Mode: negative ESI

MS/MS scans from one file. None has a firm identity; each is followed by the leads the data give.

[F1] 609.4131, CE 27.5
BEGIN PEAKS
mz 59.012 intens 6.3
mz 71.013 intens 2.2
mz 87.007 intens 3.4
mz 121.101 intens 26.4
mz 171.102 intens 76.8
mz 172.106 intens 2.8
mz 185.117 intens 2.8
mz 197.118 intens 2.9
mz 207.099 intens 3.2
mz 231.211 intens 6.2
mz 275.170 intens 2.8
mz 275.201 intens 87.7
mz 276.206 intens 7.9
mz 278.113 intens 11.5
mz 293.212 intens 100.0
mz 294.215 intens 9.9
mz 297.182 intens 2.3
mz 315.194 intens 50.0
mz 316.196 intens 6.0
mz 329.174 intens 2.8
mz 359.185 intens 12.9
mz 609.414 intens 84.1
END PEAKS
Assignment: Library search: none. No confident formula.

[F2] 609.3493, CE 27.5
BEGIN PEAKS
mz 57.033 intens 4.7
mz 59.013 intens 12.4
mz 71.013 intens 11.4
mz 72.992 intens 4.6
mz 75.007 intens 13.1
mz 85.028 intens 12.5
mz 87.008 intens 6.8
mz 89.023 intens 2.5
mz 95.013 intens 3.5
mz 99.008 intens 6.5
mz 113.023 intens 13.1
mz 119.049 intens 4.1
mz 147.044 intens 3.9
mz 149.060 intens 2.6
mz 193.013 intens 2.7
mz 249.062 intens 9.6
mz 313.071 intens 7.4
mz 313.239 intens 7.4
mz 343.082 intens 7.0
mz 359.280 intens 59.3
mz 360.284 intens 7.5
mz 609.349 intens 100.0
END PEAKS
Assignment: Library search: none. Candidate ion formulas, none certain: C30H49N4O9-, score 0.34.

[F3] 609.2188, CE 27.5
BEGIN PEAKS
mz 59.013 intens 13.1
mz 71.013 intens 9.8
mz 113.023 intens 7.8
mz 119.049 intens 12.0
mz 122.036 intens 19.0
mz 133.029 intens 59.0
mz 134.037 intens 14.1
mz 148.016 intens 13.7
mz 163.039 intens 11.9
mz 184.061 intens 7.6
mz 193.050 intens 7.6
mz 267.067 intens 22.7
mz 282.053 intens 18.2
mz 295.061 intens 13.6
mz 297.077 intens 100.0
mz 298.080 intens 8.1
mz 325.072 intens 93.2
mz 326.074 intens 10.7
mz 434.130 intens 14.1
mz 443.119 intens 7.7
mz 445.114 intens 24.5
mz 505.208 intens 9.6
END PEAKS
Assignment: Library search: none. No confident formula. By mass alone: 122.036 C5H4N3O-.

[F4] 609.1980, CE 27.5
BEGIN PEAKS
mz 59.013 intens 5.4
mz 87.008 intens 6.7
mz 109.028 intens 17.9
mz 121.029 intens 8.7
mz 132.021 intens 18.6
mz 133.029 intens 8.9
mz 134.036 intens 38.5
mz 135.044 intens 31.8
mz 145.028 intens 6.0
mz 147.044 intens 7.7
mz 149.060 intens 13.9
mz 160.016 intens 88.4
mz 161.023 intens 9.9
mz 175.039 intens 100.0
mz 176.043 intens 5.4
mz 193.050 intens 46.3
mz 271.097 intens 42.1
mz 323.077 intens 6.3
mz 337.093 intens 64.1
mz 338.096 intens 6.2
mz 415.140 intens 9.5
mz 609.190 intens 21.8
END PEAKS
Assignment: Best ion formula, uncertain: C32H33O12-.
Peak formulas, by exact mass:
- 121.029 C7H5O2-
- 133.029 C8H5O2-
- 134.036 C8H6O2-•
- 135.044 C8H7O2-
- 145.028 C9H5O2-
- 147.044 C9H7O2-
- 149.060 C9H9O2-
- 161.023 C9H5O3-
- 175.039 C10H7O3-
- 193.050 C10H9O4-
- 271.097 C16H15O4-
- 323.077 C15H15O8-
- 337.093 C16H17O8-
- 415.140 C22H23O8-

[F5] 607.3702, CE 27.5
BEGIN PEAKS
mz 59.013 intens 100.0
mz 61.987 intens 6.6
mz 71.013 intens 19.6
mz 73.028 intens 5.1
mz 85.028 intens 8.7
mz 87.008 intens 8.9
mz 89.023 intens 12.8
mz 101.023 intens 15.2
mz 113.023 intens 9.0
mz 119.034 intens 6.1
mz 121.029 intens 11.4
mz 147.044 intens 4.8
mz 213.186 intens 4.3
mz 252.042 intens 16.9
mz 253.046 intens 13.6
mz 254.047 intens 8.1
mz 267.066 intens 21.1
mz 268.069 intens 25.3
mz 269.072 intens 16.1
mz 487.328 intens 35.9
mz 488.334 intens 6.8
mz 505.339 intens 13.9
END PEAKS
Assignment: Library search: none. Candidate ion formulas, none certain: C31H51N4O8-, score 0.15.

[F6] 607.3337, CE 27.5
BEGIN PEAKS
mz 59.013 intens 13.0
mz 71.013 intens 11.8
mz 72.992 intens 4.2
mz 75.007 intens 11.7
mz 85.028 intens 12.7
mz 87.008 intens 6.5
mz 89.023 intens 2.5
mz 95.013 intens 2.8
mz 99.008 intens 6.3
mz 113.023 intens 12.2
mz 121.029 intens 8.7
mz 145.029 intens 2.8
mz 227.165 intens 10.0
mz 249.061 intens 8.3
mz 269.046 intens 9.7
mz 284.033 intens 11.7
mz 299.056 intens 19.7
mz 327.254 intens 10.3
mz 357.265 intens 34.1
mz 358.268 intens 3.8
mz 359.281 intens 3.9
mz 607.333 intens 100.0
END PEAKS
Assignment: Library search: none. Candidate ion formulas, none certain: C30H47N4O9-, score 0.31.

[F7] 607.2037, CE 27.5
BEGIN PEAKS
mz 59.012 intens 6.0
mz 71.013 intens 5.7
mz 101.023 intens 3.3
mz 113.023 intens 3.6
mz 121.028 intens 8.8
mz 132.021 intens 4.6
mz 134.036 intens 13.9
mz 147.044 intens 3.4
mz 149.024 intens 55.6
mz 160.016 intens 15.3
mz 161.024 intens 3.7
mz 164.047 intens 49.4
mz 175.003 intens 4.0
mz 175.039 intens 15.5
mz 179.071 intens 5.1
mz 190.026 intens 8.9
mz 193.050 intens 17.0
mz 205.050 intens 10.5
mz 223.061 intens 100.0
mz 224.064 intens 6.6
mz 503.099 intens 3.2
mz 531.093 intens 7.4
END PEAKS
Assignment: Best ion formula, uncertain: C29H35O14-.
Peak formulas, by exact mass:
- 121.028 C7H5O2-
- 134.036 C8H6O2-•
- 149.024 C8H5O3-
- 164.047 C9H8O3-•
- 175.039 C10H7O3-
- 179.071 C10H11O3-
- 193.050 C10H9O4-
- 205.050 C11H9O4-
- 223.061 C11H11O5-

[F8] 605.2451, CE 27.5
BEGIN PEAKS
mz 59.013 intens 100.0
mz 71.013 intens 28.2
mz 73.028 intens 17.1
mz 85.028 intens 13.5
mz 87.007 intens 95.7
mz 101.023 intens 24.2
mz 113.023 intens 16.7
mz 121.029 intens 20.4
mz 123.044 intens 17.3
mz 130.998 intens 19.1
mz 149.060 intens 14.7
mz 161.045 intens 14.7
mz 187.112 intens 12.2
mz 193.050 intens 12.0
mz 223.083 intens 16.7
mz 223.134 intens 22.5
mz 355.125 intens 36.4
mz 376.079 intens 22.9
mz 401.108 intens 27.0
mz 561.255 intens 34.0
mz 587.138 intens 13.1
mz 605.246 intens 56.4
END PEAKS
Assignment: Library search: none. No confident formula. Neutral losses: CO2 to 561.255.

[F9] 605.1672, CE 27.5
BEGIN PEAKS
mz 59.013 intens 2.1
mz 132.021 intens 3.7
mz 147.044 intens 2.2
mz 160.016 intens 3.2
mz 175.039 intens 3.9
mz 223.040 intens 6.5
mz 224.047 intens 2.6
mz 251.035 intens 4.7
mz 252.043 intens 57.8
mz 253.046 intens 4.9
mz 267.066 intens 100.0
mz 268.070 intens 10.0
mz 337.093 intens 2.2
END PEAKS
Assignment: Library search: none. Candidate ion formulas, none certain: C33H25N4O8-, score 0.13.

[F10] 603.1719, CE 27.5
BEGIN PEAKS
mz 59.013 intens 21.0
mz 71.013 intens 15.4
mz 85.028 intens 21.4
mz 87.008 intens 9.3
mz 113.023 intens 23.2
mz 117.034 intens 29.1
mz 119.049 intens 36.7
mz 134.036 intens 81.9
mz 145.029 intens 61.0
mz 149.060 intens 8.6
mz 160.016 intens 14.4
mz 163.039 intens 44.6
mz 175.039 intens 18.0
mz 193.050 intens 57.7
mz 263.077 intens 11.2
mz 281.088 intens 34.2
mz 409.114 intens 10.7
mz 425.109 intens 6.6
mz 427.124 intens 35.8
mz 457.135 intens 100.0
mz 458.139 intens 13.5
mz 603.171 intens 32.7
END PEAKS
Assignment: Ion C29H31O14-, likely [M-H]- of C29H32O14; structure open. Class: Cinnamic acids and derivatives.
Peak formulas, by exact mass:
- 117.034 C8H5O-
- 119.049 C8H7O-
- 134.036 C8H6O2-•
- 145.029 C9H5O2-
- 149.060 C9H9O2-
- 163.039 C9H7O3-
- 175.039 C10H7O3-
- 193.050 C10H9O4-
- 263.077 C10H15O8-
- 281.088 C10H17O9-
- 409.114 C19H21O10-
- 425.109 C19H21O11-
- 427.124 C19H23O11-
- 457.135 C20H25O12-
- 603.171 C29H31O14- (precursor)

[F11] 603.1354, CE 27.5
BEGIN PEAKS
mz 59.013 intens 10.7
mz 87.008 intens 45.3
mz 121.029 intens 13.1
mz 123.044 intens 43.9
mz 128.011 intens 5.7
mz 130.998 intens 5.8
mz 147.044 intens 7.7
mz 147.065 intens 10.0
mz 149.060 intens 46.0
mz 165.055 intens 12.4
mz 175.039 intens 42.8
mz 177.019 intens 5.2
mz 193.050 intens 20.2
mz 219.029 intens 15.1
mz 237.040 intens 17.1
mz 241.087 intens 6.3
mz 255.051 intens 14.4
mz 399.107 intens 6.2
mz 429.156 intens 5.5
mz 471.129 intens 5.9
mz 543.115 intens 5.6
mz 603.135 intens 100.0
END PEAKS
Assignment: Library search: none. No confident formula. Neutral losses: C2H4O2 to 543.115.

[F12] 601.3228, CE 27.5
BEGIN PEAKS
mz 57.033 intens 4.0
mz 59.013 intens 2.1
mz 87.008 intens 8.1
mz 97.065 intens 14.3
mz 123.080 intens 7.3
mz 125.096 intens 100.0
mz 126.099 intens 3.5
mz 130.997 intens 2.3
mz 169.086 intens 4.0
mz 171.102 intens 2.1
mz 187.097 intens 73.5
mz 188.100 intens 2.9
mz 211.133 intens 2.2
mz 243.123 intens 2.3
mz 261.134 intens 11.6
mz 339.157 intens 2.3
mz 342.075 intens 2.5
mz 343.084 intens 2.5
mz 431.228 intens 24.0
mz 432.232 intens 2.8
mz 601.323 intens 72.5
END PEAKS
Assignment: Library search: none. Candidate ion formulas, none certain: C31H45N4O8-, score 0.13.

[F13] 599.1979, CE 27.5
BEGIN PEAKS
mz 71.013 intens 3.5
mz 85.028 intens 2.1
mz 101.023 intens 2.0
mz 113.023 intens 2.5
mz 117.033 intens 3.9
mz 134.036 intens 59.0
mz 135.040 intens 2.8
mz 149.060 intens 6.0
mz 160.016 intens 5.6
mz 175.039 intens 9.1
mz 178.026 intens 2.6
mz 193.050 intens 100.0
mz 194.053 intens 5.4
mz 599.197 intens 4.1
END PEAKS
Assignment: Ion C27H35O15-, likely [M-H]- of C27H36O15; structure open.
Peak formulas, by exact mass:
- 134.036 C8H6O2-•
- 149.060 C9H9O2-
- 175.039 C10H7O3-
- 193.050 C10H9O4-
- 599.197 C27H35O15- (precursor)

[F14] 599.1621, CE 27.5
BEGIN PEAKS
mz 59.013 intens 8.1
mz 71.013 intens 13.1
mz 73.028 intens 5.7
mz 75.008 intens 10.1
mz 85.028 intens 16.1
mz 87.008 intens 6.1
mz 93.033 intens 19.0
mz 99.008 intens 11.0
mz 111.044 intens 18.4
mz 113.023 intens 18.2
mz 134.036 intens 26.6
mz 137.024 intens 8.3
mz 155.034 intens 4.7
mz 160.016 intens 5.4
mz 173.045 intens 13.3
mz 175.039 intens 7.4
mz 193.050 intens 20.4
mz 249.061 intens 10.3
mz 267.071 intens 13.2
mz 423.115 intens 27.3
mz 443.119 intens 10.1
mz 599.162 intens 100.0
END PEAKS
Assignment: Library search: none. Candidate ion formulas, none certain: C27H27N4O12-, score 0.25.

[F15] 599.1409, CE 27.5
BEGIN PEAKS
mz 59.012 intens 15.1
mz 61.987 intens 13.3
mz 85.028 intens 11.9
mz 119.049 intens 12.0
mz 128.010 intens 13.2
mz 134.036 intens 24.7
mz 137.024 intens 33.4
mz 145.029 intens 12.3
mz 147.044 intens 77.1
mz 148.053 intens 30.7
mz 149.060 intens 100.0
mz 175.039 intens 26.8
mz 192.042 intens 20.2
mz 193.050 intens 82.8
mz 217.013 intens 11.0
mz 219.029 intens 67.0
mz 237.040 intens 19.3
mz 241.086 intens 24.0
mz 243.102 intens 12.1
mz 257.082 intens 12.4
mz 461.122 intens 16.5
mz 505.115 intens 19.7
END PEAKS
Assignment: Best ion formula, uncertain: C29H27O14-.
Peak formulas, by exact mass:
- 119.049 C8H7O-
- 134.036 C8H6O2-•
- 137.024 C7H5O3-
- 145.029 C9H5O2-
- 147.044 C9H7O2-
- 148.053 C9H8O2-•
- 149.060 C9H9O2-
- 175.039 C10H7O3-
- 193.050 C10H9O4-
- 219.029 C11H7O5-
- 237.040 C11H9O6-
- 241.086 C15H13O3-
- 243.102 C15H15O3-
- 257.082 C15H13O4-
- 505.115 C27H21O10- (loss of C2H6O4)

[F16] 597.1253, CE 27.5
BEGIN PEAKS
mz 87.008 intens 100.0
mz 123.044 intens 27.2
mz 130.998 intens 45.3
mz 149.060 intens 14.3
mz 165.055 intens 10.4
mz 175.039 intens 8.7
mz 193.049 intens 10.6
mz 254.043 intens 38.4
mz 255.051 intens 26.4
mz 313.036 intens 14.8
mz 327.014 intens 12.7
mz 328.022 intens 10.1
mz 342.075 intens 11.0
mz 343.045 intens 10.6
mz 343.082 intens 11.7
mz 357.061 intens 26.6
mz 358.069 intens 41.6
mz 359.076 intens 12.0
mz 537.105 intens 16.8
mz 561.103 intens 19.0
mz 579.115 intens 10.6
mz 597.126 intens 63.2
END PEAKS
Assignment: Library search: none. No confident formula. Neutral losses: H2O to 579.115, C2H4O2 to 537.105.

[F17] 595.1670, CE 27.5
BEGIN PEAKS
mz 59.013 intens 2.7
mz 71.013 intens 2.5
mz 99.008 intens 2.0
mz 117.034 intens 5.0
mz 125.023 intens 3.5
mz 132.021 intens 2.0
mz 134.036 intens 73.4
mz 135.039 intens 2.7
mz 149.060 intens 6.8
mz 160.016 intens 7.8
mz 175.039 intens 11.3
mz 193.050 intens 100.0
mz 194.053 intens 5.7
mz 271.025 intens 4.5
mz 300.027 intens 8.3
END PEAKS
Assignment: Ion C27H31O15-, likely [M-H]- of C27H32O15; structure open.
Peak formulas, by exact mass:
- 134.036 C8H6O2-•
- 149.060 C9H9O2-
- 175.039 C10H7O3-
- 193.050 C10H9O4-

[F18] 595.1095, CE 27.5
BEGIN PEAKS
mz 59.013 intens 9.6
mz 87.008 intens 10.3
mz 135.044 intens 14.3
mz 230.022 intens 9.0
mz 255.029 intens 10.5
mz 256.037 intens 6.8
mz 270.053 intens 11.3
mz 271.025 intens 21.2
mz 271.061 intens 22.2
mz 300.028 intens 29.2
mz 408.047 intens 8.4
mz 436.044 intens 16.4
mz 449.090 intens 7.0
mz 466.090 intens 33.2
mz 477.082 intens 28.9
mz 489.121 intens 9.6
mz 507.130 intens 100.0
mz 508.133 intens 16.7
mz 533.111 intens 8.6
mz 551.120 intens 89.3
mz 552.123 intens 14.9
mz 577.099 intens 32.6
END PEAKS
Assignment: Best ion formula, uncertain: C29H23O14-.
Peak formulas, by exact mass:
- 135.044 C8H7O2-
- 270.053 C15H10O5-•
- 271.061 C15H11O5-
- 300.028 C15H8O7-•
- 436.044 C22H12O10-•
- 466.090 C24H18O10-•
- 477.082 C25H17O10-
- 489.121 C27H21O9-
- 507.130 C27H23O10- (loss of C2O4)
- 533.111 C28H21O11- (loss of CH2O3)
- 551.120 C28H23O12- (loss of CO2)
- 577.099 C29H21O13- (loss of H2O)

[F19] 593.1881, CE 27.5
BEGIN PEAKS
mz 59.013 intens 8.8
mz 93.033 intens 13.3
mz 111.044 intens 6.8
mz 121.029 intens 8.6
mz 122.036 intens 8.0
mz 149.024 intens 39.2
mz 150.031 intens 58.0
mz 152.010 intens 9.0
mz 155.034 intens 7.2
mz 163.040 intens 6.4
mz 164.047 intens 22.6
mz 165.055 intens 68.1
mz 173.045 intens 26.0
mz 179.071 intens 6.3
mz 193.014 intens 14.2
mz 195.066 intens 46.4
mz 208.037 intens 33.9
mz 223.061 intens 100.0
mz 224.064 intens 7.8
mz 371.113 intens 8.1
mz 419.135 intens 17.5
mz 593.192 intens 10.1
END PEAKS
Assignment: Ion C28H33O14-, likely [M-H]- of C28H34O14; structure open.
Peak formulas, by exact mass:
- 121.029 C7H5O2-
- 149.024 C8H5O3-
- 150.031 C8H6O3-•
- 155.034 C7H7O4-
- 163.040 C9H7O3-
- 164.047 C9H8O3-•
- 165.055 C9H9O3-
- 173.045 C7H9O5-
- 179.071 C10H11O3-
- 193.014 C9H5O5-
- 195.066 C10H11O4-
- 208.037 C10H8O5-•
- 223.061 C11H11O5-
- 371.113 C20H19O7-
- 419.135 C21H23O9-
- 593.192 C28H33O14- (precursor)

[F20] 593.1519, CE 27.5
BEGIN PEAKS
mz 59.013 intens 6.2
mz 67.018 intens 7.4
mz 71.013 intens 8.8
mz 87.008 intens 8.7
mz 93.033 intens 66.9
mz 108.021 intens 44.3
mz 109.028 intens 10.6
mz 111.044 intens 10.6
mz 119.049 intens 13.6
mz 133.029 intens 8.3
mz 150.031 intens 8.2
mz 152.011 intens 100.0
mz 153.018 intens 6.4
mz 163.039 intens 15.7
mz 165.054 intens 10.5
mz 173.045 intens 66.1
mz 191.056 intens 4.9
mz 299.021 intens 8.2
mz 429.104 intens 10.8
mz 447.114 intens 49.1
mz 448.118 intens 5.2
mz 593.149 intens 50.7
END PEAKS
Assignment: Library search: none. No confident formula. By mass alone: 150.031 C6H4N3O2-, 108.021 C4H2N3O-.

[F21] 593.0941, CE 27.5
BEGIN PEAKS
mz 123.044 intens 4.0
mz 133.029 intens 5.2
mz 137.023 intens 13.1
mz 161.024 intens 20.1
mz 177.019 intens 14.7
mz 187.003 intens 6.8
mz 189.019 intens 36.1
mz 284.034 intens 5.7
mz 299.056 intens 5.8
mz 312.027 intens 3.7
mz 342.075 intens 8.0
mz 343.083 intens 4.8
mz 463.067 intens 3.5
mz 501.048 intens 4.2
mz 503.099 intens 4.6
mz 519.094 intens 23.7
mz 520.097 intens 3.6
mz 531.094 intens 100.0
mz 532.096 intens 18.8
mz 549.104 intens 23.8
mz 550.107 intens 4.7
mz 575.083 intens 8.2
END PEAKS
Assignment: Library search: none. No confident formula. Neutral losses: CO2 to 549.104, C2H2O3 to 519.094.

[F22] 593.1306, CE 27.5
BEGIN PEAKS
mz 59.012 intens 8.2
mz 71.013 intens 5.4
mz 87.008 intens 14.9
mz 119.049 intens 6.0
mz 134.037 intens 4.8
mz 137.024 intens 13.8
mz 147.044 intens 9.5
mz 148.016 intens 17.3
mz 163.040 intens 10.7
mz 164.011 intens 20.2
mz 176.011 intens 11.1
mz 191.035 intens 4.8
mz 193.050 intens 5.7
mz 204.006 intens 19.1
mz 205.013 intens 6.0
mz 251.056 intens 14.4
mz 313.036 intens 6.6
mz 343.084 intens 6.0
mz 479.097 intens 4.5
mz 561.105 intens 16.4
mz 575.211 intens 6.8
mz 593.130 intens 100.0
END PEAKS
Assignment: Best ion formula, uncertain: C30H25O13-.
Peak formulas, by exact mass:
- 119.049 C8H7O-
- 134.037 C8H6O2-•
- 137.024 C7H5O3-
- 147.044 C9H7O2-
- 163.040 C9H7O3-
- 191.035 C10H7O4-
- 193.050 C10H9O4-
- 251.056 C12H11O6-
- 313.036 C16H9O7-
- 479.097 C25H19O10-
- 561.105 C29H21O12- (loss of CH4O)
- 593.130 C30H25O13- (precursor)
